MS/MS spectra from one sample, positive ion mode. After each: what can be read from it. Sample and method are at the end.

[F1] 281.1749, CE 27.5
top, >70%: 81.0706 [C6H9+],105.0703 [C8H9+],119.0859 [C9H11+],133.1014 [C10H13+],161.0961 [C11H13O+]
high, 30-70%: 79.0549 [C6H7+],91.0548 [C7H7+],93.0705 [C7H9+],95.0862 [C7H11+],107.0860 [C8H11+]
ID: [M+H]+ of C16H24O4, probably CC1CCCC=CC2CC(O)CC2C(O)C=CC(=O)O1. Confidence 0.78.
Candidates for C16H24O4 [M+H]+, with the chance of each: 78% CC1CCCC=CC2CC(O)CC2C(O)C=CC(=O)O1; 5% CC1CCC2C(C)C(=O)OC34CC23C1CCC(C)(O)O4; 4% CC1CCC2C(C)(C)C(=O)OC3OC4(C)CCC1C32O4; 13% other

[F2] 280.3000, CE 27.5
top, >70%: 280.2999 [precursor]
mid, 10-30%: 55.0551 [C4H7+],58.0660 [C3H8N+],69.0707 [C5H9+]
low, <10%: 67.0551 [C5H7+],81.0706 [C6H9+],83.0862 [C6H11+],95.0860 [C7H11+],97.1017 [C7H13+],149.0235
ID: Likely formula C19H37N ([M+H]+, ion C19H38N+). Confidence 0.85.

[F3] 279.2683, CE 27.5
top, >70%: 149.0234
high, 30-70%: 57.0708 [C4H9+],69.0707 [C5H9+],279.2683 [precursor]
mid, 10-30%: 71.0863 [C5H11+],81.0706 [C6H9+],83.0862 [C6H11+],95.0861 [C7H11+],109.1016 [C8H13+],123.1171 [C9H15+]
ID: Composition C19H35O+; not identified further. Confidence 0.98.

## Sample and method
Organism listed for the study: Solidago canadensis
Instrument: Q Exactive
Project: Reference metabolome of Solidago canadensis, several tissues, redundant spectra removed
